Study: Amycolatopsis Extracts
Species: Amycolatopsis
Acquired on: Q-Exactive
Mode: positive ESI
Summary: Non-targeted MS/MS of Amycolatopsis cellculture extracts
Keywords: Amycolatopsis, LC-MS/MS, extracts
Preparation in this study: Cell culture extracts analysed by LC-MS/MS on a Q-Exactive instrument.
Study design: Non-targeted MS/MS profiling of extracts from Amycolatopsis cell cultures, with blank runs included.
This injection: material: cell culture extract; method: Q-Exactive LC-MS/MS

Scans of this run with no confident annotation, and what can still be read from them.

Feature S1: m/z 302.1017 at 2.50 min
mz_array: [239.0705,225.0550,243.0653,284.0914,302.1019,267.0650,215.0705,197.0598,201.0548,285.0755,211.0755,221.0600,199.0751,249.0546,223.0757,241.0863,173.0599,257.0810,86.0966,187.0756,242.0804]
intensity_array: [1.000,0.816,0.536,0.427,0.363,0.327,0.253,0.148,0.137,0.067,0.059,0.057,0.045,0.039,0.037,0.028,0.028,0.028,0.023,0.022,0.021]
ann: ["C15H11O3+ (loss of CH5NO2)","C14H9O3+ (loss of C2H7NO2)","C14H11O4+ (loss of C2H5NO)","C16H14NO4+ (loss of H2O)","precursor","C16H11O4+ (loss of H2O + NH3)","C13H11O3+ (loss of C3H5NO2)","C13H9O2+","C12H9O3+","C16H13O5+ (loss of NH3)","C14H11O2+ (loss of C2H5NO3)","C15H9O2+ (loss of CH7NO3)","C13H11O2+",null,null,null,null,null,null,null,null]
Annotation: [M+H]+ of C16H15NO5; a weak lead is Nanaomycin C, CC1OC(CC(N)=O)CC2=C1C(=O)c1c(O)cccc1C2=O or something close to it. Estimated probability 0.51.
Candidates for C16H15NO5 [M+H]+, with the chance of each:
Nanaomycin C, CC1OC(CC(N)=O)CC2=C1C(=O)c1c(O)cccc1C2=O: 0.19
not listed: 0.81

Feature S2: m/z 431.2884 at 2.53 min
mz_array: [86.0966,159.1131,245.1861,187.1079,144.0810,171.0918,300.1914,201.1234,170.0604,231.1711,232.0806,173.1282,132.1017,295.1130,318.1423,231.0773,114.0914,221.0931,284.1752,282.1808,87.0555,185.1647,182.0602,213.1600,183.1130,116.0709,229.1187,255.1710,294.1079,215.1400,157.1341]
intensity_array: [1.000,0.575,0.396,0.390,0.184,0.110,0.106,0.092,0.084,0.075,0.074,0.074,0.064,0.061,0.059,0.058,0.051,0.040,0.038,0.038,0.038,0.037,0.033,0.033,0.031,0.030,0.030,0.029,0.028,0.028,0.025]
ann: ["C5H12N+","C7H15N2O2+","C12H25N2O3+","C8H15N2O3+","C10H10N+","C11H11N2+","C14H26N3O4+","C9H17N2O3+","C11H8NO+","C11H23N2O3+",null,"C8H17N2O2+","C6H14NO2+",null,null,"C12H11N2O3+","C6H12NO+","C11H13N2O3+",null,null,null,null,null,null,null,null,null,null,null,null,null]
Annotation: Ion C20H39N4O6+, likely [M+H]+ of C20H38N4O6; structure open. Estimated probability 0.90.

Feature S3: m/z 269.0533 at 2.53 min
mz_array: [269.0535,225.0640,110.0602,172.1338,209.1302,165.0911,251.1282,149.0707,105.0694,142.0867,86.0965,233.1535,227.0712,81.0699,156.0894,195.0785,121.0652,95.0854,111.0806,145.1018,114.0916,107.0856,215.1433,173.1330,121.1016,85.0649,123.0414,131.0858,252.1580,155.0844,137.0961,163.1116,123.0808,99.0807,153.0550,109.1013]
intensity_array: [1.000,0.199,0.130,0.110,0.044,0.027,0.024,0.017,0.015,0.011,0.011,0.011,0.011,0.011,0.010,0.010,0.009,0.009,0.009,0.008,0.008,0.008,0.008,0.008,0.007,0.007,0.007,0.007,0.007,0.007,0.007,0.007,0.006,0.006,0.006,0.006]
ann: ["precursor","C11H10N2NaO2+ (loss of CO2)","C6H8NO+",null,null,null,null,"C8H9N2O+","C8H9+",null,null,null,null,null,null,null,"C8H9O+",null,null,null,null,null,null,null,null,null,null,null,null,null,null,null,null,null,null,null]
Annotation: Tentative composition C12H10N2NaO4+. Estimated probability 0.58.

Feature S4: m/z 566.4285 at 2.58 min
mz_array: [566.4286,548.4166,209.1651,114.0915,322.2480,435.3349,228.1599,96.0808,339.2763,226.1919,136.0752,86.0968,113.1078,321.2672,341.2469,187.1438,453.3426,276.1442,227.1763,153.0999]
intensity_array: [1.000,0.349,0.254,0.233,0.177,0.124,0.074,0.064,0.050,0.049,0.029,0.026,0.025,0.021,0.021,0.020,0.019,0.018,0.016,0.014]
ann: ["precursor","C30H54N5O4+ (loss of H2O)","C12H21N2O+","C6H12NO+","C18H32N3O2+",null,"C12H22NO3+","C6H10N+","C18H35N4O2+","C12H24N3O+","C8H10NO+","C5H12N+","C6H13N2+",null,null,"C9H19N2O2+","C24H45N4O4+","C13H18N5O2+","C12H23N2O2+",null]
Annotation: Tentatively O=C1CCCCCNC(=O)CCCCCNC(=O)CCCCCNC(=O)CCCCCNC(=O)CCCCCN1 (C30H55N5O5, [M+H]+). Estimated probability 0.58.
Candidates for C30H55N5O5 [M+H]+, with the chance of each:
O=C1CCCCCNC(=O)CCCCCNC(=O)CCCCCNC(=O)CCCCCNC(=O)CCCCCN1: 0.58
not listed: 0.42

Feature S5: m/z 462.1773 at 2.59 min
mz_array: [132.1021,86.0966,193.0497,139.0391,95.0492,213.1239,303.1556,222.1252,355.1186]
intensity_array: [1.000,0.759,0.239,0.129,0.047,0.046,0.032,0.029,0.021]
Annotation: Fragments with one fitting formula: 139.0391 C7H7O3+, 132.1021 C6H14NO2+, 86.0966 C5H12N+. Possible markers: 86.0966 (leucine or isoleucine immonium).

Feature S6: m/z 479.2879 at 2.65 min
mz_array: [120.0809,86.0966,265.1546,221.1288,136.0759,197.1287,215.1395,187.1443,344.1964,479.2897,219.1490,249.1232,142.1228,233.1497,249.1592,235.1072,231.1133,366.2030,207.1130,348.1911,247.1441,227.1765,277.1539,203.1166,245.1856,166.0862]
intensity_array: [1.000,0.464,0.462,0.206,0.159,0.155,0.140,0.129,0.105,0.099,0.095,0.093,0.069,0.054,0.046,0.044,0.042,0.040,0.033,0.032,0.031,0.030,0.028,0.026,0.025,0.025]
ann: ["C8H10N+","C5H12N+","C14H21N2O3+","C12H17N2O2+","C8H10NO+","C10H17N2O2+","C10H19N2O3+","C9H19N2O2+","C19H26N3O3+","precursor","C13H19N2O+","C13H17N2O3+","C8H16NO+","C10H21N2O4+","C14H21N2O2+","C12H15N2O3+","C13H15N2O2+",null,null,null,null,null,null,null,null,null]
Annotation: Ion C24H39N4O6+, likely [M+H]+ of C24H38N4O6; structure open. Estimated probability 0.82.

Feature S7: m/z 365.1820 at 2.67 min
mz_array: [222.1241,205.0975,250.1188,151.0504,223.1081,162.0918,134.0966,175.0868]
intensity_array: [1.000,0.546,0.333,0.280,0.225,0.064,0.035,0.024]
ann: ["C11H16N3O2+","C11H13N2O2+","C12H16N3O3+","C7H7N2O2+","C11H15N2O3+","C10H12NO+",null,null]
Annotation: Tentative composition C17H25N4O5+. Likely class: Carboxylic acids and derivatives. Estimated probability 0.70.

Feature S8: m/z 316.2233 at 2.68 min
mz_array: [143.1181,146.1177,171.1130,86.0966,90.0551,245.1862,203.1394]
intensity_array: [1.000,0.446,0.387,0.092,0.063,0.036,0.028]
ann: ["C7H15N2O+","C7H16NO2+","C8H15N2O2+","C5H12N+","C3H8NO2+",null,null]
Annotation: Tentative composition C15H30N3O4+. This scan alone may not settle the call. Estimated probability 0.70.
Candidates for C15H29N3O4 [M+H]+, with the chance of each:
Leu-Ala-Leu, CC(C)CC(N)C(=O)NC(C)C(=O)NC(CC(C)C)C(=O)O: 0.09
Ala-Ile-Ile, CCC(C)C(NC(=O)C(NC(=O)C(C)N)C(C)CC)C(=O)O: 0.05
Ile-Ala-Ile, CCC(C)C(N)C(=O)NC(C)C(=O)NC(C(=O)O)C(C)CC: 0.04
Ala-Leu-Leu, CC(C)CC(NC(=O)C(CC(C)C)NC(=O)C(C)N)C(=O)O: 0.03
Ile-Ala-Leu, CCC(C)C(N)C(=O)NC(C)C(=O)NC(CC(C)C)C(=O)O: 0.03
not listed: 0.76
